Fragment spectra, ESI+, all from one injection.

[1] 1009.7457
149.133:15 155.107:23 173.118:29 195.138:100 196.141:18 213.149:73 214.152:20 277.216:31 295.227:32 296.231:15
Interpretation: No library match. No confident formula. Small ions: 173.118 C9H17O3+, 155.107 C9H15O2+, 149.133 C11H17+. Retention 554 s.

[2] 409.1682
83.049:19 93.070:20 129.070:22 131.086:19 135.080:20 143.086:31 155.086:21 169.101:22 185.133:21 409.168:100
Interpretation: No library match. Tentative formulas, best first: C21H29O6S+ 0.83; C24H26ClN2O2+ 0.15. The first would be C21H28O6S as [M+H]+. Under C21H29O6S+: assigned ions: 185.133 C14H17+, 169.101 C13H13+, 155.086 C12H11+, 143.086 C11H11+, 135.080 C9H11O+, 131.086 C10H11+, 129.070 C10H9+, 93.070 C7H9+, 83.049 C5H7O+. Retention 563 s.

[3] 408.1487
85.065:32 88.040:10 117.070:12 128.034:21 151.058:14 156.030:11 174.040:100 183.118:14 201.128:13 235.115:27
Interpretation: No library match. Tentative formulas, best first: C20H26NO6S+ 0.27. Small ions: 156.030 C6H6NO4+, 128.034 C5H6NO3+, 117.070 C9H9+, 88.040 C3H6NO2+, 85.065 C5H9O+. Retention 578 s.

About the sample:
Source given for the study: 818|Bacteroides thetaiotaomicron
Mass spectrometer: Q Exactive
Sample: treatment: Lettuce extract; method: C18 reverse phase, positive mode, Q Exactive; time: 0 h; medium: PSB; extract: C18 SPE, methanol-water (1:1)
Study: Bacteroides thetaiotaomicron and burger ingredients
